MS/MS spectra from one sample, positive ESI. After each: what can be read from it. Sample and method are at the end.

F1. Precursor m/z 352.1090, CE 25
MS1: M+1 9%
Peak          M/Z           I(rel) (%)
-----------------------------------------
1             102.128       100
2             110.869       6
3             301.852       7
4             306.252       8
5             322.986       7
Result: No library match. Candidate ion formulas, none certain: C9H22NO13+, score 0.43. Low-mass fragments fit 102.128 C6H16N+. Retention 21.1 min.

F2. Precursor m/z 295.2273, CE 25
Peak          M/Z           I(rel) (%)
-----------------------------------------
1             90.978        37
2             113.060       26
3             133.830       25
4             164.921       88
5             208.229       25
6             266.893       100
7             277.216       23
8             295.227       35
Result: Best ion formula, uncertain: C18H31O3+. This scan alone may not settle the call. Much of the strong signal is not assigned to this ion. The spectrum may be mixed. Retention 21.1 min.

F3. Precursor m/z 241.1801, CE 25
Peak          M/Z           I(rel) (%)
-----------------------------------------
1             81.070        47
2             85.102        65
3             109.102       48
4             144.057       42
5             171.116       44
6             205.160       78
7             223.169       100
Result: Composition C14H25O3+; not identified further. The spectrum may be mixed. Retention 21.1 min.
Annotated peaks: m/z 81.070 C6H9+ | m/z 85.102 C6H13+ | m/z 109.102 C8H13+ | m/z 205.160 C14H21O+

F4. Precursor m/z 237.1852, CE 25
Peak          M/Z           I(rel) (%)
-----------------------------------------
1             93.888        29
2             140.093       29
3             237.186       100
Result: Composition C15H25O2+; not identified further. This scan alone may not settle the call. The spectrum may be mixed. Retention 21.2 min.

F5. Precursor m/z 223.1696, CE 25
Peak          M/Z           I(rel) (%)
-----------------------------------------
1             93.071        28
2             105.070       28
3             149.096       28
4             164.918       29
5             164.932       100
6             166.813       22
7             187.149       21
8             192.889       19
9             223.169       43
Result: Best ion formula, uncertain: C14H23O2+. The spectrum may be mixed. Retention 21.3 min.

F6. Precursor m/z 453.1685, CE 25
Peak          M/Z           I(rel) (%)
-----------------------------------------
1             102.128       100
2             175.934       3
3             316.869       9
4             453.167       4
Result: Best ion formula, uncertain: C24H30KO6+. This ion alone may not settle the call. Much of the strong signal is not assigned to this ion. The spectrum may be mixed. Retention 21.3 min.

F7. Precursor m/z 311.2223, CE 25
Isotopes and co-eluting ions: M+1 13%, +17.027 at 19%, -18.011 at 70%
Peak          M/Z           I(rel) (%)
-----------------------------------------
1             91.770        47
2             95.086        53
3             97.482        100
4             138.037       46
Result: Best ion formula, uncertain: C18H31O4+. This scan alone may not settle the call. Much of the strong signal is not assigned to this ion. Retention 21.3 min.

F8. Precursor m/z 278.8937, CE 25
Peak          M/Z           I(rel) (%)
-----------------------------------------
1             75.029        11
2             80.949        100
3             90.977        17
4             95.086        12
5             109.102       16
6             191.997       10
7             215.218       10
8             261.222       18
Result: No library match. Formula: undetermined. The spectrum may be mixed. Retention 21.3 min.

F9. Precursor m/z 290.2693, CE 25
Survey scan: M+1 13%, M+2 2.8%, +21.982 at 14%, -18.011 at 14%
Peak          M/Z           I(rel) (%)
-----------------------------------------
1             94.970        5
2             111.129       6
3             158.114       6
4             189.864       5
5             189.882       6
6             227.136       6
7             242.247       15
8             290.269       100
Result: Best ion formula, uncertain: C16H36NO3+. This scan alone may not settle the call. Retention 21.4 min.

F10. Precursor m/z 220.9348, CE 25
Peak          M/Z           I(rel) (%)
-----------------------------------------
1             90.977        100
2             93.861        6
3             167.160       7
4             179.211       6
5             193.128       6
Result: Reads as inorganic or metal-containing ion. Retention 21.7 min.

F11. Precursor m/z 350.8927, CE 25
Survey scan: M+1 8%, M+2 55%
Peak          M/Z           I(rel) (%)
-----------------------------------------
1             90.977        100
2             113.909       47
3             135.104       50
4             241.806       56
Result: Reads as inorganic or metal-containing ion. Retention 21.7 min.

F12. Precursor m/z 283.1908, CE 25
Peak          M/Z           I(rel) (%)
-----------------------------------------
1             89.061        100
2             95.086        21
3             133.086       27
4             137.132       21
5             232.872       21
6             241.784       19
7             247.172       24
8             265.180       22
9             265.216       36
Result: Best ion formula, uncertain: C16H27O4+. The spectrum may be mixed. Retention 21.8 min.
Annotated peaks: m/z 95.086 C7H11+ | m/z 137.132 C10H17+ | m/z 247.172 C16H23O2+

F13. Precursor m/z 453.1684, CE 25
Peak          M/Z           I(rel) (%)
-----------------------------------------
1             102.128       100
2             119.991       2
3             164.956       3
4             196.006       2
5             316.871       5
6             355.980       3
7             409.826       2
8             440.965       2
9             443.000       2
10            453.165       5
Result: Best ion formula, uncertain: C24H30KO6+. This ion alone may not settle the call. Much of the strong signal is not assigned to this ion. The spectrum may be mixed. Retention 21.8 min.

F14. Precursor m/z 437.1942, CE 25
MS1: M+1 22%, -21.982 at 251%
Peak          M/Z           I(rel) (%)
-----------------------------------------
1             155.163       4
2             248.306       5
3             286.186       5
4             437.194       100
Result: Best ion formula, uncertain: C24H30NaO6+. This ion alone may not settle the call. Retention 21.8 min.

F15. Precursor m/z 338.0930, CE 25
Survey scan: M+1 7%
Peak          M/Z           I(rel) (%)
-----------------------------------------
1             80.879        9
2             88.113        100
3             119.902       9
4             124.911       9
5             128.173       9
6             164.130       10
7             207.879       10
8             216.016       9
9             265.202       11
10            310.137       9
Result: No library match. Candidate ion formulas, none certain: C16H15F3N3S+, score 0.57. Top candidate: [M+H]+ of C16H14F3N3S. Low-mass fragments fit 88.113 C5H14N+. Retention 21.9 min.

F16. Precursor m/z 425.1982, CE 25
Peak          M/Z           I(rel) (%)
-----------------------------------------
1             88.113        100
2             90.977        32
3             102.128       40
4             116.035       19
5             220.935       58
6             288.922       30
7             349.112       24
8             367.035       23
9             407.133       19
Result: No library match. Formula: undetermined. Low-mass fragments fit 116.035 C4H6NO3+, 102.128 C6H16N+, 88.113 C5H14N+. The spectrum may be mixed. Retention 21.9 min.

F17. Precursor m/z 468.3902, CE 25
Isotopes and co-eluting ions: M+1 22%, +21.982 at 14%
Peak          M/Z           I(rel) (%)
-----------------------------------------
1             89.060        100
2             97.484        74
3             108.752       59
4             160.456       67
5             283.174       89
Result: Best ion formula, uncertain: C24H54NO7+. This scan alone may not settle the call. Much of the strong signal is not assigned to this ion. Retention 22.0 min.

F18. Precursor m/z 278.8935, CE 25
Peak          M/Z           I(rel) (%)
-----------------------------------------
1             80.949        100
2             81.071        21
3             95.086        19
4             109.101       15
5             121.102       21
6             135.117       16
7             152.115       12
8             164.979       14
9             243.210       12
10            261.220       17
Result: Reads as inorganic or metal-containing ion. This scan alone may not settle the call. The spectrum may be mixed. Retention 22.0 min.

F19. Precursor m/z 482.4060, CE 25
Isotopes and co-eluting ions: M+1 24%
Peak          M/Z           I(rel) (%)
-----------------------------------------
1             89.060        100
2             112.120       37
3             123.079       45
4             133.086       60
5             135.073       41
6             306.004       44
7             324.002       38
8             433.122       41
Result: Composition C25H56NO7+; not identified further. This scan alone may not settle the call. Much of the strong signal is not assigned to this ion. Retention 22.0 min.

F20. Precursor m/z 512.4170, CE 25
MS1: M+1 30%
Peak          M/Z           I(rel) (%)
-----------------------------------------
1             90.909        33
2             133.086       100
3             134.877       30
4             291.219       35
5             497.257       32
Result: Composition C26H58NO8+; not identified further. This scan alone may not settle the call. Much of the strong signal is not assigned to this ion. Retention 22.0 min.

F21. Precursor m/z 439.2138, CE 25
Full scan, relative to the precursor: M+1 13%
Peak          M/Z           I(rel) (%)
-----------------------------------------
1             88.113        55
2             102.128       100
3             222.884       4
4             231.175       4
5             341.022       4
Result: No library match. Candidate ion formulas, none certain: C27H27N4O2+, score 0.12. Low-mass fragments fit 102.128 C6H16N+, 88.113 C5H14N+. Retention 22.1 min.

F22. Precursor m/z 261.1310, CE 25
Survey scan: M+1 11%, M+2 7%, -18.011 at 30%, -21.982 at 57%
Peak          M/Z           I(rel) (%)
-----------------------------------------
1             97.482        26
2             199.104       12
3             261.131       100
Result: Best ion formula, uncertain: C10H22NaO6+. This ion alone may not settle the call. Retention 22.1 min.

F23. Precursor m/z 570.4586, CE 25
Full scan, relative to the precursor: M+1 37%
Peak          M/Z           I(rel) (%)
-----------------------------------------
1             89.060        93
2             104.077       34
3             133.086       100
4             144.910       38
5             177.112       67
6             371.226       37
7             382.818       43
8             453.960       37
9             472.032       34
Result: Best ion formula, uncertain: C29H64NO9+. This scan alone may not settle the call. Retention 22.1 min.

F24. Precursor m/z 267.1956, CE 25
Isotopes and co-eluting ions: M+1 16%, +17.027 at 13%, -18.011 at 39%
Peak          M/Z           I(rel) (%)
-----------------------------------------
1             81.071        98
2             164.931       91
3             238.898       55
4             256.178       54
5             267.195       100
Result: Best ion formula, uncertain: C16H27O3+. Retention 22.1 min.

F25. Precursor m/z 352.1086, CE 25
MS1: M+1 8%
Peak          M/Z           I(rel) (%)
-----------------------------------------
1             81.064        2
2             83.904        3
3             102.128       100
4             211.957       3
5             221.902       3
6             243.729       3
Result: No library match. Candidate ion formulas, none certain: C9H22NO13+, score 0.45. Low-mass fragments fit 102.128 C6H16N+. Retention 22.3 min.

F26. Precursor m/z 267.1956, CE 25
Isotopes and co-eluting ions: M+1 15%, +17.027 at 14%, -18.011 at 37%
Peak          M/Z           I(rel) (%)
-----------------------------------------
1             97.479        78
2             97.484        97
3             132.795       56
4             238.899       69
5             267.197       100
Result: Best ion formula, uncertain: C16H27O3+. This scan alone may not settle the call. Much of the strong signal is not assigned to this ion. Retention 22.5 min.

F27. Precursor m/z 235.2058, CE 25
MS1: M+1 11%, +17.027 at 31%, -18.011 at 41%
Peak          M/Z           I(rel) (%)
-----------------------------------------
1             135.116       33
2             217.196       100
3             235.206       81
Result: Composition C16H27O+; not identified further. This scan alone may not settle the call. Retention 22.7 min.
Annotated peaks: m/z 217.196 C16H25+ | m/z 235.206 C16H27O+ (precursor)
Ranked candidates for C16H26O [M+H]+: CC1=CCCC(C)(C)C1C=CC(=O)CC(C)C: 0.10 | 1-(1-adamantyl)cyclohexan-1-ol, OC1(C23CC4CC(CC(C4)C2)C3)CCCCC1: 0.06 | not listed: 0.84

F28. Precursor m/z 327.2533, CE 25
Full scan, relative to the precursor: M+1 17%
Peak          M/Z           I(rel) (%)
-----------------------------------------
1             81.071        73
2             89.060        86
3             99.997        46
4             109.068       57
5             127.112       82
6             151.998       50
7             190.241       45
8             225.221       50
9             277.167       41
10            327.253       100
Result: Best ion formula, uncertain: C19H35O4+. Retention 22.8 min.

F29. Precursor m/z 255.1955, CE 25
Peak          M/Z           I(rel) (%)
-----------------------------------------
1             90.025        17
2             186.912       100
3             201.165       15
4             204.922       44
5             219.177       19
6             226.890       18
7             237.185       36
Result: Best ion formula, uncertain: C15H27O3+. This scan alone may not settle the call. Much of the strong signal is not assigned to this ion. The spectrum may be mixed. Retention 23.1 min.

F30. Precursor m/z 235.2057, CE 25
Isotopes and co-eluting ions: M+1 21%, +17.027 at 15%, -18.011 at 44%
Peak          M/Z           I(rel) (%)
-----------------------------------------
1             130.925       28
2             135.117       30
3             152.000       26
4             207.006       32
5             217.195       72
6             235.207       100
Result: Best ion formula, uncertain: C16H27O+. Retention 23.4 min.
Annotated peaks: m/z 135.117 C10H15+ | m/z 217.195 C16H25+ | m/z 235.207 C16H27O+ (precursor)

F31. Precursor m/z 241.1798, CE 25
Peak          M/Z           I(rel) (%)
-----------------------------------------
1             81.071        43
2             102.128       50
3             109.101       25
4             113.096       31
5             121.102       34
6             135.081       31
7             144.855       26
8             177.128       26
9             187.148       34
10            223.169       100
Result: Composition C14H25O3+; not identified further. This scan alone may not settle the call. The spectrum may be mixed. Retention 23.5 min.
Annotated peaks: m/z 81.071 C6H9+ | m/z 109.101 C8H13+ | m/z 121.102 C9H13+ | m/z 177.128 C12H17O+ | m/z 223.169 C14H23O2+
Ranked candidates for C14H24O3 [M+H]+: CCCCCCCCCC(=O)OCC#CCO (in silico): 0.05 | oxacyclopentadecane-2,12-dione, O=C1CCCCCCCCCC(=O)OCCC1: 0.03 | not listed: 0.92

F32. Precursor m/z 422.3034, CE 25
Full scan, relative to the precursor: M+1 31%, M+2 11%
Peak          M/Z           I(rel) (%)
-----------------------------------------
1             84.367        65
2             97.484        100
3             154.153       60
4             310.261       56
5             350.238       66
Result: Best ion formula, uncertain: C23H45KNO3+. This ion alone may not settle the call. Much of the strong signal is not assigned to this ion. Retention 23.6 min.

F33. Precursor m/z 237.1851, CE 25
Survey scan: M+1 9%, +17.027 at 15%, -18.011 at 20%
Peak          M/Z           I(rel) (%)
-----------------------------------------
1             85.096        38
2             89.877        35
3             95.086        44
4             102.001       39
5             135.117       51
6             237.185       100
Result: Composition C15H25O2+; not identified further. Retention 23.8 min.

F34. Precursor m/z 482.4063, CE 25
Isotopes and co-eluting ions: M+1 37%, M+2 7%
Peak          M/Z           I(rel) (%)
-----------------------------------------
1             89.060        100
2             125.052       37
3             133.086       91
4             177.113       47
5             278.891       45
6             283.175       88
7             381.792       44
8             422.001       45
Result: Composition C25H56NO7+; not identified further. This scan alone may not settle the call. Retention 23.8 min.

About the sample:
Source: Homo sapiens
Mass spectrometer: Thermo Q Exactive Orbitrap
Genotype: STBD1 knockdown (shSTBD1)
Strain: RCC4
Material: renal cancer cells
Method: positive ion mode
Medium: DMEM with 10% fetal bovine serum
Extract: methanol-chloroform lipid extraction
Data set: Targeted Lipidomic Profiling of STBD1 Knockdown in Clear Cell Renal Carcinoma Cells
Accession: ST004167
